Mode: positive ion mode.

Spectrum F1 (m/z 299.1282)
strong (>30%): 257.1150 [C16H17O3+ (C2H2O lost)] 203.0676 196.0586 189.0549 [C11H9O3+] 177.0546 [C10H9O3+] 175.0397 [C10H7O3+]
medium (5-30%): 281.1189 [C18H17O3+ (H2O lost)] 281.0424 280.2617 280.0628 278.7923 270.9636 255.0976 205.0503 [C11H9O4+ (C7H10 lost)] 187.0493 167.0346 [C8H7O4+] 131.0471 123.0786
Identity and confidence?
Best ion formula, uncertain: C18H19O4+. (p = 0.90). Eluted at 249 s.

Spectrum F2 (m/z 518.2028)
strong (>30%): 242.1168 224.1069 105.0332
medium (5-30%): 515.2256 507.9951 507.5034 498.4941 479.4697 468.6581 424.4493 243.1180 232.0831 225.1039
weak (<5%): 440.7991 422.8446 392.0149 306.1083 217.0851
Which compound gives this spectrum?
Tentative formulas, best first: C26H32NO10+ 0.36. Eluted at 251 s.

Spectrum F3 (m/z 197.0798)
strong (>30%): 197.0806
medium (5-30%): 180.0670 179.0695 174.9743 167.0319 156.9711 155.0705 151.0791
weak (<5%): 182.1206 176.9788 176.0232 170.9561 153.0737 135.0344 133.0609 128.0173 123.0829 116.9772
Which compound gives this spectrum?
The ion is C10H13O4+. Eluted at 295 s.

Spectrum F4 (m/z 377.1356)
strong (>30%): 377.1349 [C21H22NaO5+ (precursor)] 265.0840
medium (5-30%): 266.0848 135.0417 [C6H8NaO2+]
weak (<5%): 344.0376 338.8891 333.1328 297.0860 249.8921 217.1184 207.0374 189.0961 188.9724
What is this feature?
Best ion formula, uncertain: C21H22NaO5+. (p = 0.58). Eluted at 316 s.

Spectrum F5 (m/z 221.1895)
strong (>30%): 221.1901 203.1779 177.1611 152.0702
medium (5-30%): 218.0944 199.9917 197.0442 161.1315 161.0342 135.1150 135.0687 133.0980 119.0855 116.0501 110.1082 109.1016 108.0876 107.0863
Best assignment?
Best ion formula, uncertain: C15H25O+. Much of the strong signal is not assigned to this ion. Eluted at 335 s.

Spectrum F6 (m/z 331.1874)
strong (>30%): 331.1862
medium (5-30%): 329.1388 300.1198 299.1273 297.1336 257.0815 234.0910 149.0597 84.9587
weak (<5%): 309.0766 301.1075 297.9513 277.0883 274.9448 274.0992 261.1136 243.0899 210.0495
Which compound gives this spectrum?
Best ion formula, uncertain: C18H28NaO4+. Another ion of the same compound would help confirm this. Eluted at 343 s.

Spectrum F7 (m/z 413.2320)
strong (>30%): 297.1854 [C20H25O2+]
medium (5-30%): 413.2325 [C25H33O5+ (precursor)] 396.2335 395.2242 [C25H31O4+ (H2O lost)] 388.8909 370.8855 370.1249 287.1454 279.1788 269.1858 251.1478 229.0830 227.1049 [C15H15O2+] 179.1059 [C11H15O2+] 151.0722 133.1000 [C10H13+] 119.0867 [C9H11+] 95.0507
Best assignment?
Best ion formula, uncertain: C25H33O5+. (p = 0.84). Eluted at 358 s.

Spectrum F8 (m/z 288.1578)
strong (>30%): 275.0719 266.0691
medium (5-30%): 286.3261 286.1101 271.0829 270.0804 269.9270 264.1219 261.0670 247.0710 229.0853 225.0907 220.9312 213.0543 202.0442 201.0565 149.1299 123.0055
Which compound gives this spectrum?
Best ion formula, uncertain: C17H22NO3+. A better scan would help confirm this. Much of the strong signal is not assigned to this ion. Eluted at 373 s.

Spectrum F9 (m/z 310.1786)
strong (>30%): 242.1185 [C15H16NO2+ (C5H8 lost)] 105.0324 [C7H5O+]
medium (5-30%): 310.1781 [C20H24NO2+ (precursor)] 266.0748 251.0729 243.1217 187.0402 121.0664 106.0355
weak (<5%): 293.1997 290.8851 276.0732 271.7517 258.8961 241.2611 204.1384 [C13H18NO+] 170.9647
Which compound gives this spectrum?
The ion is C20H24NO2+. A better scan would help confirm this. (p = 0.93). Eluted at 396 s.

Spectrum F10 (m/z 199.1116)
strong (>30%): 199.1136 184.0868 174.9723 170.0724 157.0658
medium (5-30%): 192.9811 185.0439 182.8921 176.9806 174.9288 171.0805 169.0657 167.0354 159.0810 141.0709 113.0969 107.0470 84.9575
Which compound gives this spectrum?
Best ion formula, uncertain: C14H15O+. Eluted at 408 s.

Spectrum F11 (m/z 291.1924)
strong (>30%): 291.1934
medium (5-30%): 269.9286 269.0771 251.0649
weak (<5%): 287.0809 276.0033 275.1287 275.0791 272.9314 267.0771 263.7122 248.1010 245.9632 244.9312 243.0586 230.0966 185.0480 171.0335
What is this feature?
The ion is C16H28NaO3+. Another ion of the same compound would help confirm this. Eluted at 409 s.

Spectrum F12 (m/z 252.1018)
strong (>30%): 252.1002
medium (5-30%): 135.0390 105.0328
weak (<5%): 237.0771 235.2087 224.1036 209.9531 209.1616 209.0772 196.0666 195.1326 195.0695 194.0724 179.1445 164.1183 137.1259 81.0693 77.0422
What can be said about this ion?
Best ion formula, uncertain: C16H14NO2+. Eluted at 409 s.

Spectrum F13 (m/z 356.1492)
strong (>30%): 356.1456 [C20H22NO5+ (precursor)] 134.0574
medium (5-30%): 351.0052 349.0615 337.9002 331.0721 265.9663 255.0325 236.1097 218.1192 [C13H16NO2+] 205.0840 [C12H13O3+] 179.0335 [C9H7O4+] 174.1256 169.0360 161.0963 [C11H13O+] 152.0650 130.0643 [C9H8N+] 91.0553 [C7H7+]
What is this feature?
Best ion formula, uncertain: C20H22NO5+. (p = 0.63). Eluted at 426 s.
Structure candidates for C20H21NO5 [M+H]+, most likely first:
  C=C(C)CC1N(c2cccc(OC)c2)C(=O)C2C(C(=O)O)C3C=CC21O3, p=0.10
  CCOc1ccc(C(CC(=O)O)N2Cc3ccccc3C2=O)cc1OC, p=0.06
  other, p=0.84

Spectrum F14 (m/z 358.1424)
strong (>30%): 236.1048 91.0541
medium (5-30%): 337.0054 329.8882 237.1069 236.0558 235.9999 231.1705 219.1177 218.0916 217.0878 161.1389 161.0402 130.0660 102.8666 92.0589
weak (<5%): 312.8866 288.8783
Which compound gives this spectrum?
Tentative formulas, best first: C15H24N3O5S+ 0.09. Fragments with one fitting formula: 130.0660 C9H8N+, 91.0541 C7H7+. Often a marker: 130.0660 (indole methylene), 91.0541 (benzyl or tropylium); isomers are possible. Eluted at 431 s.

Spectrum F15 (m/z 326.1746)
strong (>30%): 258.1117 [C15H16NO3+ (C5H8 lost)]
medium (5-30%): 306.1914 271.0787 264.0739 259.1176 204.1786 203.0692 [C12H11O3+] 138.0934 123.0729 121.0647 [C8H9O+] 121.0268 [C7H5O2+]
weak (<5%): 314.1881 311.1903 229.0846 [C14H13O3+ (C6H11N lost)] 158.0777 158.0145 133.1041 99.9851
What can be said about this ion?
Best ion formula, uncertain: C20H24NO3+. (p = 0.81). Eluted at 441 s.

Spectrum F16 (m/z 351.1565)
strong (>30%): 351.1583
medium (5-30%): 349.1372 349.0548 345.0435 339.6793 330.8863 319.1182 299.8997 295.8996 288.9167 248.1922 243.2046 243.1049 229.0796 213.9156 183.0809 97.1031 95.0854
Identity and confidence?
The ion is C20H24NaO4+. Another ion of the same compound would help confirm this. Much of the strong signal is not assigned to this ion. Eluted at 457 s.

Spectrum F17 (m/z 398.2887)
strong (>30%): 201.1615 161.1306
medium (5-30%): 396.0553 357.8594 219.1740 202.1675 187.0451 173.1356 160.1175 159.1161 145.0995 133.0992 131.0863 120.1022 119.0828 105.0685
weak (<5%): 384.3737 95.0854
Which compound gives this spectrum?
Best ion formula, uncertain: C22H40NO5+. A better scan would help confirm this. Much of the strong signal is not assigned to this ion. Eluted at 459 s.

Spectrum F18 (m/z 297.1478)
strong (>30%): 297.1506 [C19H21O3+ (precursor)] 241.0840 [C15H13O3+ (C4H8 lost)]
medium (5-30%): 287.0902 282.0814 265.0735 256.9164 250.9654 242.0905 237.0542 223.0797 199.0733 [C13H11O2+ (C6H10O lost)] 198.0660 195.0767 194.9435 185.0942 [C13H13O+] 156.0983 142.0718 133.0296 [C8H5O2+]
What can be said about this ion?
Best ion formula, uncertain: C19H21O3+. (p = 0.60). Eluted at 472 s.

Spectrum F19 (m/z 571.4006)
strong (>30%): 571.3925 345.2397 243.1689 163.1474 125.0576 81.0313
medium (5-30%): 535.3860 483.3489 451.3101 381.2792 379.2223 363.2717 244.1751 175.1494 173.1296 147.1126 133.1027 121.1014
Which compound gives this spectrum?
Fragments with one fitting formula: 121.1014 C9H13+. Eluted at 476 s.

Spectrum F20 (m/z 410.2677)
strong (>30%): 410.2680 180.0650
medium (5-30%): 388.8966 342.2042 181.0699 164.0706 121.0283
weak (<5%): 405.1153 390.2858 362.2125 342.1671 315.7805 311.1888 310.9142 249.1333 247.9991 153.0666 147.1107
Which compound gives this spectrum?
Tentative formulas, best first: C19H41NO6P+ 0.16. Mass differences fit C5H8 to 342.2042. Eluted at 501 s.

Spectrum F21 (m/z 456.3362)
strong (>30%): 456.3387 [C31H42N3+ (precursor)]
medium (5-30%): 412.2773 [C28H34N3+ (C3H8 lost)]
weak (<5%): 427.2973 413.9656 413.2836 412.2406 412.1790 411.7695 399.2861 382.2282 368.2070 360.0822 279.8655 252.9268 235.0648 229.0843 189.0552 90.1202
Annotation?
C31H42N3+; most likely C31H42N3 as [M]+. No structure assigned. (p = 0.90). Eluted at 513 s.
Structure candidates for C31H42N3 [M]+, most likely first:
  ethyl violet, CCN(CC)c1ccc(C(=C2C=CC(=[N+](CC)CC)C=C2)c2ccc(N(CC)CC)cc2)cc1, p=0.49
  other, p=0.51

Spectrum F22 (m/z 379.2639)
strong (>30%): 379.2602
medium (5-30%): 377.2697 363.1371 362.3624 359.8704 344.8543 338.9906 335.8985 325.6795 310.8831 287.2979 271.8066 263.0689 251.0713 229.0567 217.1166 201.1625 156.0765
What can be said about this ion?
Best ion formula, uncertain: C24H36NaO2+. Another ion of the same compound would help confirm this. Eluted at 524 s.

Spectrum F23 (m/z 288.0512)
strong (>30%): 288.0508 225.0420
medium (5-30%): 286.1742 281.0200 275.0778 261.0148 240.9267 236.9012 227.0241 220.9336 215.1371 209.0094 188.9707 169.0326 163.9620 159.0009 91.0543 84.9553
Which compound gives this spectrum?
Fragments with one fitting formula: 91.0543 C7H7+. Often a marker: 91.0543 (benzyl or tropylium); isomers are possible. Eluted at 613 s.

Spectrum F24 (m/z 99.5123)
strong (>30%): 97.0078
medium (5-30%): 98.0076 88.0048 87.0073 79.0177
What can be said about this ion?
Unknown. Eluted at 655 s.

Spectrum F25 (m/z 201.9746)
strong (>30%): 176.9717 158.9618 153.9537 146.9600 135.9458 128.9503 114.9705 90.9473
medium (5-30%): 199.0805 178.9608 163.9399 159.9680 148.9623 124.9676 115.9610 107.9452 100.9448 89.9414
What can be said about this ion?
Reads as inorganic or metal-containing ion. A better scan would help confirm this. (p = 0.74). Eluted at 899 s.

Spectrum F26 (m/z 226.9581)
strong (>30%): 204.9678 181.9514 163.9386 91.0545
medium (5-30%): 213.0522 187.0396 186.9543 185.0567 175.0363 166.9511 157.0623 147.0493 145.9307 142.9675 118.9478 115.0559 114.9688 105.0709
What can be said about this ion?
Unassigned. Eluted at 900 s.

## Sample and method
Organism or sample type: Citrus sinensis
Acquired on: maXis 4G
Preparation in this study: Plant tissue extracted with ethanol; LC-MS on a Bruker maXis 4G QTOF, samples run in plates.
Strain: Parson Brown
Genotype: rootstock: Sour Orange
Hlb disease rating: 3.5
Material: Roots
Health: Sick
Data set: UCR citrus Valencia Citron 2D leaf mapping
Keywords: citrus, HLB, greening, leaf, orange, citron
